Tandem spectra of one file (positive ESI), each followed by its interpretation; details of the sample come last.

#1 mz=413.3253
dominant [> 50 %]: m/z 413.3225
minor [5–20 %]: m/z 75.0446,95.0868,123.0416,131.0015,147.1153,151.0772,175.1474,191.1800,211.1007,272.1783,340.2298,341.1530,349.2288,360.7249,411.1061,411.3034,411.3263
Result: Best ion formula, uncertain: C22H46NaO5+. Another ion of the same compound would help confirm this. RT = 572 s

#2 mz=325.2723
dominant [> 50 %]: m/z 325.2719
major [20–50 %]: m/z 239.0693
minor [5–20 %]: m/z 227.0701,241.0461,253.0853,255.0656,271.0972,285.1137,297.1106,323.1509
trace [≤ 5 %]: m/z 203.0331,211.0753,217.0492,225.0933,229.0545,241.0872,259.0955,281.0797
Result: Best ion formula, uncertain: C18H38NaO3+. Another ion of the same compound would help confirm this. RT = 573 s

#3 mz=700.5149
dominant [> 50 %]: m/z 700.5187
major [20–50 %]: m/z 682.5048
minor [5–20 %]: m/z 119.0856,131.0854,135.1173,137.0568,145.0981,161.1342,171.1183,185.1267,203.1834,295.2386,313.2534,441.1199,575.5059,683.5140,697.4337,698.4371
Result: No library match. Formula: undetermined. Mass differences fit H2O to 682.5048. Small ions: 135.1173 C10H15+, 131.0854 C10H11+, 119.0856 C9H11+. RT = 573 s

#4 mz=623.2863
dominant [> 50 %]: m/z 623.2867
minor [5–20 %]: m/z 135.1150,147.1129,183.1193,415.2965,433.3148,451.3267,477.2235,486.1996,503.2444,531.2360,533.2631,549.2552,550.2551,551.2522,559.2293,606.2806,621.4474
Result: Best ion formula, uncertain: C36H39N4O6+. RT = 574 s

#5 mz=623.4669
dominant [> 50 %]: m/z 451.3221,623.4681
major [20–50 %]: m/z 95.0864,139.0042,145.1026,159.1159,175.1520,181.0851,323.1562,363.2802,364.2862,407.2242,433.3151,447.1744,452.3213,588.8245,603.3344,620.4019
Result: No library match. Formula: undetermined. Small ions: 159.1159 C12H15+. RT = 576 s

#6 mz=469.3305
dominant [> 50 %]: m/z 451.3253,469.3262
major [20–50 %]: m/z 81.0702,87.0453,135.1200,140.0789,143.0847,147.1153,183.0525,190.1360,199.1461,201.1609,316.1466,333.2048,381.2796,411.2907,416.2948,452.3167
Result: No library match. Formula: undetermined. Small ions: 143.0847 C11H11+, 81.0702 C6H9+. RT = 577 s

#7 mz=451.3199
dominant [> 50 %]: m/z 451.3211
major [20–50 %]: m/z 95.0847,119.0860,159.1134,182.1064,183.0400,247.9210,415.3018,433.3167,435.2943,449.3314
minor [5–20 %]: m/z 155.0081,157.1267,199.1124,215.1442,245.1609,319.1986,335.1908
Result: Best ion formula, uncertain: C30H43O3+. Possibly formed in the source. Some main peaks are unassigned, so the spectrum may be mixed. RT = 580 s

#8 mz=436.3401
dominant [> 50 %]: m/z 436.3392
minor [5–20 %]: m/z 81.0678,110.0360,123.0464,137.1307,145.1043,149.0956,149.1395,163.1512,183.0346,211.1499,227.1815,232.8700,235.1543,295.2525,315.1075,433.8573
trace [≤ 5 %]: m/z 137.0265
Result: Ion formula C24H47NNaO4+; adduct and structure open. Another ion of the same compound would help confirm this. RT = 582 s

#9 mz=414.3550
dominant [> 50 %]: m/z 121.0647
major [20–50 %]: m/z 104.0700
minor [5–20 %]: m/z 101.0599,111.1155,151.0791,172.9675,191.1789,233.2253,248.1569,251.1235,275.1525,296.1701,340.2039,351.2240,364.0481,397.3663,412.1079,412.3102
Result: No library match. Formula: undetermined. Small ions: 121.0647 C8H9O+, 104.0700 C4H10NO2+, 101.0599 C5H9O2+. RT = 582 s

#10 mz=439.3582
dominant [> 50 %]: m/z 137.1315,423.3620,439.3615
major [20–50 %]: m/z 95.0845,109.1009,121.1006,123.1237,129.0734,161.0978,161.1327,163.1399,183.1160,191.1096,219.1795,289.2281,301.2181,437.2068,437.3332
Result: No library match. Formula: undetermined. Small ions: 161.1327 C12H17+, 121.1006 C9H13+, 109.1009 C8H13+. RT = 583 s

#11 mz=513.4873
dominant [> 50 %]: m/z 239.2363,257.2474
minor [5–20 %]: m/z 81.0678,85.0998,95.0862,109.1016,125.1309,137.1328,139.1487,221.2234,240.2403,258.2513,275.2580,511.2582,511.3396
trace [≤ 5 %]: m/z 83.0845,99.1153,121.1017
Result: Best ion formula, uncertain: C32H65O4+. This scan alone may not settle the call. RT = 597 s.
Peaks: 95.0862 C7H11+ | 109.1016 C8H13+ | 137.1328 C10H17+ | 139.1487 C10H19+ | 239.2363 C16H31O+ | 257.2474 C16H33O2+ | 275.2580 C16H35O3+

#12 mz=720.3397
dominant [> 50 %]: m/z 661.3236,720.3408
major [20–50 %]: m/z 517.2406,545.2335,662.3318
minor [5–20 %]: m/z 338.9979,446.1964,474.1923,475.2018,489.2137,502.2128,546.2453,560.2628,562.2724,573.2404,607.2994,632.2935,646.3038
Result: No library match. Formula: undetermined. RT = 599 s

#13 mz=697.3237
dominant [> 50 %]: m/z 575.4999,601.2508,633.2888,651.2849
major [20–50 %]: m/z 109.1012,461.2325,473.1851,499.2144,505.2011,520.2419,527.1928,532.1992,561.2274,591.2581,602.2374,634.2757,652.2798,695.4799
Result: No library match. Formula: undetermined. Small ions: 109.1012 C8H13+. RT = 602 s

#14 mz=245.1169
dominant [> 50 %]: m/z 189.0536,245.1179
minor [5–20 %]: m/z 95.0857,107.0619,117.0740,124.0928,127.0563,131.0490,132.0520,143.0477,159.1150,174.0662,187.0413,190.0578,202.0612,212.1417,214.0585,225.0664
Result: [M+H]+ of C15H16O3; a weak lead is Osthole, COc1ccc2ccc(=O)oc2c1CC=C(C)C or something close to it. Class: Coumarins and derivatives. RT = 610 s.
Peaks: 95.0857 C7H11+ loss of C8H6O3 | 131.0490 C9H7O+ loss of C6H10O2 | 189.0536 C11H9O3+ loss of C4H8 | 245.1179 C15H17O3+ precursor
Possible structures for C15H16O3 [M+H]+ (probability): 0.34 Osthole, COc1ccc2ccc(=O)oc2c1CC=C(C)C | 0.06 7-methoxy-8-pent-2-enylchromen-2-one, CCC=CCc1c(OC)ccc2ccc(=O)oc12 | 0.60 not listed

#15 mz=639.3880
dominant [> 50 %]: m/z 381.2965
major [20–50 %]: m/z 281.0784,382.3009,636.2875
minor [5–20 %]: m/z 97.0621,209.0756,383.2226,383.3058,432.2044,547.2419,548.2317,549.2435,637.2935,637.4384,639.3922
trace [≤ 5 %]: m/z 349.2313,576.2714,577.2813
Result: Best ion formula, uncertain: C36H56NaO8+. This scan alone may not settle the call. RT = 616 s.
Peaks: 97.0621 C4H10NaO+ | 281.0784 C15H14NaO4+ | 381.2965 C21H42NaO4+ | 383.2226 C24H31O4+ | 639.3922 C36H56NaO8+ precursor

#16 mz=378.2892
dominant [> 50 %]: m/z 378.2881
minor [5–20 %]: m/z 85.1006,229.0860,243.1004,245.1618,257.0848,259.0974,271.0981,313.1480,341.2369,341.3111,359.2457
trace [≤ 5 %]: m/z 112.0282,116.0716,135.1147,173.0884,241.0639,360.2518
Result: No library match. Formula: undetermined. Small ions: 85.1006 C6H13+. RT = 617 s

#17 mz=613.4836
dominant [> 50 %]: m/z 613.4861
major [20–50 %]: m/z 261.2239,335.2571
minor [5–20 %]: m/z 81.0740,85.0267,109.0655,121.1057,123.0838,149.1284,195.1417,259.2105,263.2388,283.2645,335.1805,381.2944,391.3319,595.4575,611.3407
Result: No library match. Formula: undetermined. Small ions: 149.1284 C6H17N2O2+. RT = 619 s

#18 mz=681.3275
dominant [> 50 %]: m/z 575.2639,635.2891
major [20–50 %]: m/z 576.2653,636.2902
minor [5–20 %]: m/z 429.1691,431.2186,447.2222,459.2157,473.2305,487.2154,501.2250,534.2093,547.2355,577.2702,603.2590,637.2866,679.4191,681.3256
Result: Best ion formula, uncertain: C39H45N4O7+. RT = 620 s

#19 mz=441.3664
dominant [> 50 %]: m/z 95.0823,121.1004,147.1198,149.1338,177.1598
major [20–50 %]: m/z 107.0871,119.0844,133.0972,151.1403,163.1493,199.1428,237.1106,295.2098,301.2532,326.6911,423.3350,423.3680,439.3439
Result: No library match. Formula: undetermined. Small ions: 133.0972 C5H13N2O2+, 121.1004 C9H13+. RT = 628 s

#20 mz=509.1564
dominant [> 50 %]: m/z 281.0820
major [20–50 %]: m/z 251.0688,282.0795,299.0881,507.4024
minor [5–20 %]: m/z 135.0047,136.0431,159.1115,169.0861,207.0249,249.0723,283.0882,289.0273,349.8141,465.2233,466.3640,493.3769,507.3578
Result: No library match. Formula: undetermined. Small ions: 169.0861 C9H13O3+. RT = 639 s

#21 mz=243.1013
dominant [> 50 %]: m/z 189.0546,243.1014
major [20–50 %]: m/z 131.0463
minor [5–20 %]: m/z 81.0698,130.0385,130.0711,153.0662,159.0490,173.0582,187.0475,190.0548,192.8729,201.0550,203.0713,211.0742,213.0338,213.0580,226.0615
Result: Ion formula C15H15O3+; adduct and structure open. RT = 641 s

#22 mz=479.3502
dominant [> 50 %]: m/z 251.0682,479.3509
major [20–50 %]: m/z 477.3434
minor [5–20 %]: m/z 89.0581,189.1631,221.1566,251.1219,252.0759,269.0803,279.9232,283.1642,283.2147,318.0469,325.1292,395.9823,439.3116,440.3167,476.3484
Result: Ion formula C30H48NaO3+; adduct and structure open. Another ion of the same compound would help confirm this. RT = 647 s

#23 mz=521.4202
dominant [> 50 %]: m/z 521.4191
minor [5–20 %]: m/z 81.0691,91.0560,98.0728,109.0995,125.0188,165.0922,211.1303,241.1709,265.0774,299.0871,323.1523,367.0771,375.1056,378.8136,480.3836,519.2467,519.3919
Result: Best ion formula, uncertain: C32H57O5+. This scan alone may not settle the call. RT = 650 s

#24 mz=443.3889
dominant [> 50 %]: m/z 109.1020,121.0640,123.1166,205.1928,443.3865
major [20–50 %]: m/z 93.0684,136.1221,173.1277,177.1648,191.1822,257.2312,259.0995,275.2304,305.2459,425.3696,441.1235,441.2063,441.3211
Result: Best ion formula, uncertain: C30H51O2+. Some main peaks are unassigned, so the spectrum may be mixed. RT = 668 s

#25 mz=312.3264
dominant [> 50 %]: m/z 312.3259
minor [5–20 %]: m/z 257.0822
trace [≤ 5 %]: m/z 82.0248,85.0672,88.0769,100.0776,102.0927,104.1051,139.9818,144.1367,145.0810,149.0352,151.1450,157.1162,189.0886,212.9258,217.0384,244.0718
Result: Best ion formula, uncertain: C20H42NO+. This scan alone may not settle the call. RT = 670 s

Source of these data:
Organism: Citrus sinensis
Mass spectrometer: maXis 4G
Preparation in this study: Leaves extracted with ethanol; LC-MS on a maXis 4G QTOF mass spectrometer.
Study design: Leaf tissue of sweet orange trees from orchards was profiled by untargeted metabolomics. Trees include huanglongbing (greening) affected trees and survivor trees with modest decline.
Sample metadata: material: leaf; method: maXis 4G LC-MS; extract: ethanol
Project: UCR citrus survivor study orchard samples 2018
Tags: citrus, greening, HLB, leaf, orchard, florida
